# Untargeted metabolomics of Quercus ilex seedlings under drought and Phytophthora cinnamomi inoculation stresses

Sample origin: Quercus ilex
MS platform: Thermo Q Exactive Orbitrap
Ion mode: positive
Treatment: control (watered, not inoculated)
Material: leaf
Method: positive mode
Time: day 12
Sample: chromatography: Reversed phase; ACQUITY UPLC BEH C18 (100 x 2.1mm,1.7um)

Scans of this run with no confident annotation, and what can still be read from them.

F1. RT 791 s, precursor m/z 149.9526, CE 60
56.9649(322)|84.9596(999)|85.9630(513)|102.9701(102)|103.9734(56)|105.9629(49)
Reads as inorganic or metal-containing ion. (p = 0.80) The spectrum may be mixed.

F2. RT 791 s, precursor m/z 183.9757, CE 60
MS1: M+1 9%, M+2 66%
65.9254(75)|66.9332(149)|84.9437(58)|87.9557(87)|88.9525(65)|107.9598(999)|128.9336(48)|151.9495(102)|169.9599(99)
Reads as inorganic or metal-containing ion. (p = 0.80)

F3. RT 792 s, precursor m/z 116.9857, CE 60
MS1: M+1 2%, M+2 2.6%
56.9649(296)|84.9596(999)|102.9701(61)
Reads as inorganic or metal-containing ion. (p = 0.80)

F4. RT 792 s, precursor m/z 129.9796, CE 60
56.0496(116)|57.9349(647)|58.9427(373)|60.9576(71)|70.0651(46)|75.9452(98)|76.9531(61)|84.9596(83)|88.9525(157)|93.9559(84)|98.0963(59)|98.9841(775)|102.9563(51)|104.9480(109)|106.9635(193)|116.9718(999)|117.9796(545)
Reads as inorganic or metal-containing ion. (p = 0.80)

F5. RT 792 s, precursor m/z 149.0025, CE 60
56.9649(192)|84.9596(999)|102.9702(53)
Reads as inorganic or metal-containing ion. (p = 0.80) The spectrum may be mixed.

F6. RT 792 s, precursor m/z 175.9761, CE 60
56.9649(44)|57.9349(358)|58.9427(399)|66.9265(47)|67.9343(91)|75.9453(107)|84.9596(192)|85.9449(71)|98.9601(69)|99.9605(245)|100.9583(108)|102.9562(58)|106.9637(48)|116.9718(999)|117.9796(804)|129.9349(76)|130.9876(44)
Reads as inorganic or metal-containing ion. (p = 0.80) The spectrum may be mixed.

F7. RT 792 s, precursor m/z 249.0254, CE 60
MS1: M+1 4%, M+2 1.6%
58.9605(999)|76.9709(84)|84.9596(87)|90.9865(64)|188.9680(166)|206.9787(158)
Reads as inorganic or metal-containing ion. (p = 0.80)

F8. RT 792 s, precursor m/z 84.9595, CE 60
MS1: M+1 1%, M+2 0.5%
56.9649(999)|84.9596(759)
Reads as inorganic or metal-containing ion. (p = 0.80)

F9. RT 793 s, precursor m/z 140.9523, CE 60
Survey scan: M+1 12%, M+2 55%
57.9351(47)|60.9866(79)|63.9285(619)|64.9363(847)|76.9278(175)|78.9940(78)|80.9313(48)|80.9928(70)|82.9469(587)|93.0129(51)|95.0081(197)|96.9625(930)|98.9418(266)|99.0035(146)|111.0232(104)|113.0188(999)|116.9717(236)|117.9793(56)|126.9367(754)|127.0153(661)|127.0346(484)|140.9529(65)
Losses from the precursor: C2H2O to 98.9418, CO2 to 96.9625.

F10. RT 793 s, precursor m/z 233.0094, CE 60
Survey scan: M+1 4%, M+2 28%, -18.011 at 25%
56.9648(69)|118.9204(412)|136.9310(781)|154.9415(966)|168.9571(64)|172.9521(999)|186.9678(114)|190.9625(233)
Reads as inorganic or metal-containing ion. (p = 0.80)

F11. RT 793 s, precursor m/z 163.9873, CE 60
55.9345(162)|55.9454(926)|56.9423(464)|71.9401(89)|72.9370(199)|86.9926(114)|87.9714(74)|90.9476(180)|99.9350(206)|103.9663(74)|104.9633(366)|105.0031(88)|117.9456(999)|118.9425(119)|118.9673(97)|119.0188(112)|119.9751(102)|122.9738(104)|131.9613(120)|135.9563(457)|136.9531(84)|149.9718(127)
Reads as inorganic or metal-containing ion. (p = 0.80)

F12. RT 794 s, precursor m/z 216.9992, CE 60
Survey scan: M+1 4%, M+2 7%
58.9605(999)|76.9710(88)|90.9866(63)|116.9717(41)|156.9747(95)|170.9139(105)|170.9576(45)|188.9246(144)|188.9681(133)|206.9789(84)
Reads as inorganic or metal-containing ion. (p = 0.80)

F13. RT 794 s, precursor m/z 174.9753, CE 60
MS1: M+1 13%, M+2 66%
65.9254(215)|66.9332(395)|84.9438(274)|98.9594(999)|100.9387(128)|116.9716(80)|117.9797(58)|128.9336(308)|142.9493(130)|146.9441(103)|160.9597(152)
Reads as inorganic or metal-containing ion. (p = 0.80)

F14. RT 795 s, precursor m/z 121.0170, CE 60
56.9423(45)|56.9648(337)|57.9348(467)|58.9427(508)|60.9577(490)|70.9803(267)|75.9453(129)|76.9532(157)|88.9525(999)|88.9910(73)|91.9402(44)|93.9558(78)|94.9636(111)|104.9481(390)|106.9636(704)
Reads as inorganic or metal-containing ion. (p = 0.80) The spectrum may be mixed.

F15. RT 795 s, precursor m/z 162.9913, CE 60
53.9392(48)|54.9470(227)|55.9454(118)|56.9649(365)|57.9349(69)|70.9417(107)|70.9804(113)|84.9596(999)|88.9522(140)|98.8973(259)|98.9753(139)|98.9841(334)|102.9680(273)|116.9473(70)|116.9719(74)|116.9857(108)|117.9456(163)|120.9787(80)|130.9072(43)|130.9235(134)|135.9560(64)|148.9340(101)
Reads as inorganic or metal-containing ion. (p = 0.80) The spectrum may be mixed.

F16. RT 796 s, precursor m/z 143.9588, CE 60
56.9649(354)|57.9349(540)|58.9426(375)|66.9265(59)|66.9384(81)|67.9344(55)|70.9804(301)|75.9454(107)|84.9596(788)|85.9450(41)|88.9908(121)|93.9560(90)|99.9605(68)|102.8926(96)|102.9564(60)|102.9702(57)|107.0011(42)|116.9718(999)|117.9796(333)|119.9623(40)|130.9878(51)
Reads as inorganic or metal-containing ion. (p = 0.80)

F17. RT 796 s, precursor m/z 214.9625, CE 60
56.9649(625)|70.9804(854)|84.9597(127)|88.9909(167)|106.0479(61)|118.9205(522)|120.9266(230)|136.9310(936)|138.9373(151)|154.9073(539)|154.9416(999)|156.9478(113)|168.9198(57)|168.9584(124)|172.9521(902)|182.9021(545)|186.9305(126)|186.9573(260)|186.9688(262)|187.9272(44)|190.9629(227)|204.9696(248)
Reads as inorganic or metal-containing ion. (p = 0.80) The spectrum may be mixed.

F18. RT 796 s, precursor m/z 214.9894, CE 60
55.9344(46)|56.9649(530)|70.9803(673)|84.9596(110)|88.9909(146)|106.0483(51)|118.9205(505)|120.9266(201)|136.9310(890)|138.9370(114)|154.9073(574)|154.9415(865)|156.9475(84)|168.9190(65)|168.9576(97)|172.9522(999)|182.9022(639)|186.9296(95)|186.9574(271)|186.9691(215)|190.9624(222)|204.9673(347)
Reads as inorganic or metal-containing ion. (p = 0.80) The spectrum may be mixed.

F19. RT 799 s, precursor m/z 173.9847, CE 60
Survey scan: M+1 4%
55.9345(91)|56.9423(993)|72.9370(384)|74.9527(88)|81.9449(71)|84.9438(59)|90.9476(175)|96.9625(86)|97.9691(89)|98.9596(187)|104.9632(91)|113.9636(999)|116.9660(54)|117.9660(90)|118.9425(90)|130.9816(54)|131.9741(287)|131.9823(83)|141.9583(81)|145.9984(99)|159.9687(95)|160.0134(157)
Reads as inorganic or metal-containing ion. (p = 0.80)

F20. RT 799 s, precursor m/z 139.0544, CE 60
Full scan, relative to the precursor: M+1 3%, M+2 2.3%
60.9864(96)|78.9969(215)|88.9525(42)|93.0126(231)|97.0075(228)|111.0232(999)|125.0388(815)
Losses from the precursor: C2H4 to 111.0232, C3H6 to 97.0075. Ranked ion formulas (unconfirmed): C11H7+ (38% of fragment height).

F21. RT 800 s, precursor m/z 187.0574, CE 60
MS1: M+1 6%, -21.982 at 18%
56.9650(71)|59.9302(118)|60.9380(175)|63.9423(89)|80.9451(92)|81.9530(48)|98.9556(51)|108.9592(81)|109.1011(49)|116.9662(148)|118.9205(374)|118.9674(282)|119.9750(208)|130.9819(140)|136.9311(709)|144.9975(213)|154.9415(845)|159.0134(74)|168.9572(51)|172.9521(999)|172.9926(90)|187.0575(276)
Reads as inorganic or metal-containing ion. (p = 0.80)

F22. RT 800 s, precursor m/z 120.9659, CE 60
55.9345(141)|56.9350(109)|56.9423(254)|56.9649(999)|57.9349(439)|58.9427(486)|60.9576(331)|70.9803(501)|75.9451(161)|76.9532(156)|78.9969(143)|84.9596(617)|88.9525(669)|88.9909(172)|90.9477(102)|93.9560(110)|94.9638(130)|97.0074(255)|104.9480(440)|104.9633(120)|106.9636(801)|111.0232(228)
Reads as inorganic or metal-containing ion. (p = 0.80) The spectrum may be mixed.
